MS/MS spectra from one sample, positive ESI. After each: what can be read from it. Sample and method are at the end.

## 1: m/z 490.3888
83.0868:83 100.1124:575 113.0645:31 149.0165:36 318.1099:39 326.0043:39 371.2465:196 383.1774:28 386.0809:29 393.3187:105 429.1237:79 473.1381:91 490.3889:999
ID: Tentative composition C30H52NO4+. This scan alone may not settle the call. Eluted at 3.6 min.
Peak assignments: 100.1124 C6H14N+ | 490.3889 precursor

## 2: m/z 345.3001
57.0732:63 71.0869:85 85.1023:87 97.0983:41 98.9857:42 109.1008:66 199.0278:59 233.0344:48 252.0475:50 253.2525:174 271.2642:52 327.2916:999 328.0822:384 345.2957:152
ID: Tentatively the lipid MG 17:0 (C20H40O4, [M+H]+). This scan alone may not settle the call. Eluted at 3.3 min.
Peak assignments: 85.1023 C6H13+ | 109.1008 C8H13+ | 253.2525 C17H33O+ | 271.2642 C17H35O2+ | 327.2916 C20H39O3+

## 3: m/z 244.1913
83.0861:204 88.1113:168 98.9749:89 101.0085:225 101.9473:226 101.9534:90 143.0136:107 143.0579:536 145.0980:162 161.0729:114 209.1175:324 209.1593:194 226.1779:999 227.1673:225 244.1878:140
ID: Tentative composition C13H26NO3+. Eluted at 3.4 min.

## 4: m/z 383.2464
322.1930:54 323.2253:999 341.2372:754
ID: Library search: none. No confident formula. Mass differences fit C2H2O to 341.2372, C2H4O2 to 323.2253. Eluted at 3.2 min.

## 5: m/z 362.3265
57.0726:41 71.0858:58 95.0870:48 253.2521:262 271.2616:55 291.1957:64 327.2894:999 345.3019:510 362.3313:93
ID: Likely the lipid MG 17:0 (C20H40O4, [M+NH4]+). Eluted at 3.3 min.
Peak assignments: 71.0858 C5H11+ | 253.2521 C17H33O+ | 271.2616 C17H35O2+ | 327.2894 C20H39O3+ | 345.3019 C20H41O4+

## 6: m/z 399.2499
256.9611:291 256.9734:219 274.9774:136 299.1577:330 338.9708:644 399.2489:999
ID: Tentative composition C18H40O7P+. Some main peaks are unassigned, so the spectrum may be mixed. Eluted at 3.3 min.

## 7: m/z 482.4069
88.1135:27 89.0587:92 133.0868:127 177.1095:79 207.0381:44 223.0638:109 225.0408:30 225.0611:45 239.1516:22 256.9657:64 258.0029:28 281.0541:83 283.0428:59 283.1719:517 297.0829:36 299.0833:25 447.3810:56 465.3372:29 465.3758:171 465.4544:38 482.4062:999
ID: Composition C25H56NO7+; not identified further. This scan alone may not settle the call. Eluted at 3.4 min.

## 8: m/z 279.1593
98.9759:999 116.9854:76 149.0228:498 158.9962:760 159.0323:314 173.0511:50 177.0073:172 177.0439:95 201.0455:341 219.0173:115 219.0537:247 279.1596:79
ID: Probably not a sample metabolite as such: calcium adduct ion, CaC10H27N2O4+. Eluted at 3.2 min.

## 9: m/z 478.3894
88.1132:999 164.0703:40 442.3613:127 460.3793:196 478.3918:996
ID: Tentative composition C29H52NO4+. This scan alone may not settle the call. Eluted at 3.4 min.
Peak assignments: 88.1132 C5H14N+ | 164.0703 C9H10NO2+ | 460.3793 C29H50NO3+ | 478.3918 precursor

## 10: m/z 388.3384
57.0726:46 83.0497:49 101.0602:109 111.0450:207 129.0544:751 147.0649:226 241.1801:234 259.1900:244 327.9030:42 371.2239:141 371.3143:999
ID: Tentative composition C22H46NO4+. Eluted at 4.1 min.
Structure candidates for C22H42O4 [M+NH4]+, most likely first: Di(2-ethylhexyl) adipate, CCCCC(CC)COC(=O)CCCCC(=O)OCC(CC)CCCC: 0.20 | Dioctyl adipate, CCCCCCCCOC(=O)CCCCC(=O)OCCCCCCCC: 0.08 | none of these: 0.72
Peak assignments: 83.0497 C5H7O+ | 101.0602 C5H9O2+ | 111.0450 C6H7O2+ | 129.0544 C6H9O3+ | 147.0649 C6H11O4+ | 259.1900 C14H27O4+ | 371.3143 C22H43O4+

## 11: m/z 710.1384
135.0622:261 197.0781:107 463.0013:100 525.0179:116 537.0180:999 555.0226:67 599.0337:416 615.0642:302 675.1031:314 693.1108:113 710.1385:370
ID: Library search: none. No confident formula. Mass differences fit NH3 to 693.1108, H2O + NH3 to 675.1031. Eluted at 3.9 min.

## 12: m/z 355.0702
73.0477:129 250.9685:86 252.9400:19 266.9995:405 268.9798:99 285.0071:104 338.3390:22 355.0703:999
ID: Reads as siloxane background ion. Eluted at 4.0 min.

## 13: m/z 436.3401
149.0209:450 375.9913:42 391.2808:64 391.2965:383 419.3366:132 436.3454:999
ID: Composition C26H46NO4+; not identified further. This scan alone may not settle the call. Eluted at 3.6 min.

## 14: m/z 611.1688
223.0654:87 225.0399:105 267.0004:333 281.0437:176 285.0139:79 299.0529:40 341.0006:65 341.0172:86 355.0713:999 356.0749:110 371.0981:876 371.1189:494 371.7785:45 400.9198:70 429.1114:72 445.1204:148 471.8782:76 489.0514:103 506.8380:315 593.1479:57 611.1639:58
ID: Reads as siloxane background ion. This scan alone may not settle the call. Eluted at 4.0 min.

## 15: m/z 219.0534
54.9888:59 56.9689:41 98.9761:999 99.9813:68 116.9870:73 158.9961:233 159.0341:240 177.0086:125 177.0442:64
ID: Reads as metal adduct ion. Eluted at 3.4 min.

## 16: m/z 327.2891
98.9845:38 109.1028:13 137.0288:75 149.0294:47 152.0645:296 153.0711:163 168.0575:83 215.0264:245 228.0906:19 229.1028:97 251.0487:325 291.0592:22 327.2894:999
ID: Tentative composition C20H39O3+. This scan alone may not settle the call. Eluted at 3.3 min.

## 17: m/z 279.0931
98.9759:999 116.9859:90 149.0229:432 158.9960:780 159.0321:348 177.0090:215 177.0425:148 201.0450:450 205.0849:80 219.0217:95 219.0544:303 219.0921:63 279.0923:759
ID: Composition C18H16OP+; not identified further. Some main peaks are unassigned, so the spectrum may be mixed. Eluted at 3.5 min.

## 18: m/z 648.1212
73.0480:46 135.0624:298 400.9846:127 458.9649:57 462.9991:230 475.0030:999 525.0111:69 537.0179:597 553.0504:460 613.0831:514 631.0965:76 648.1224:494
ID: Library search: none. No confident formula. Mass differences fit H2O + NH3 to 613.0831. Eluted at 3.9 min.

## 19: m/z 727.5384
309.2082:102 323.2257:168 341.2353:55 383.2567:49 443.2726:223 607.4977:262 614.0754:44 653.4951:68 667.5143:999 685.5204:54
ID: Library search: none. Tentative formulas, best first: C40H76N2O7P+, score 0.19. Eluted at 3.3 min.

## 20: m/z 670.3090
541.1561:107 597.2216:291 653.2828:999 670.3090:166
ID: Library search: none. Tentative formulas, best first: C36H45N3NaO8+, score 0.36; C36H43F3N3O6+, score 0.11. Mass differences fit NH3 to 653.2828. Eluted at 3.8 min.

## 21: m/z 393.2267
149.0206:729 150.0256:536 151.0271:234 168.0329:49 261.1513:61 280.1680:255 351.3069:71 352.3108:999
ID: Ion C22H33O6+, likely [M+H]+ of C22H32O6; structure open. Some main peaks are unassigned, so the spectrum may be mixed. Eluted at 3.2 min.

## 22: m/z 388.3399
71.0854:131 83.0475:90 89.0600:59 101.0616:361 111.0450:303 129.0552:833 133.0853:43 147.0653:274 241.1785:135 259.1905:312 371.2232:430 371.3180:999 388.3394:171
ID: [M+NH4]+ of C22H42O4; probably Di(2-ethylhexyl) adipate, CCCCC(CC)COC(=O)CCCCC(=O)OCC(CC)CCCC or a near isomer. Class: Fatty Acyls. Eluted at 3.6 min.
Structure candidates for C22H42O4 [M+NH4]+, most likely first: Di(2-ethylhexyl) adipate, CCCCC(CC)COC(=O)CCCCC(=O)OCC(CC)CCCC: 0.42 | Dioctyl adipate, CCCCCCCCOC(=O)CCCCC(=O)OCCCCCCCC: 0.07 | none of these: 0.51
Peak assignments: 71.0854 C5H11+ | 111.0450 C6H7O2+ | 129.0552 C6H9O3+ | 147.0653 C6H11O4+ | 259.1905 C14H27O4+ | 371.3180 C22H43O4+ | 388.3394 precursor

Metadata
Run type: pooled QC
Project: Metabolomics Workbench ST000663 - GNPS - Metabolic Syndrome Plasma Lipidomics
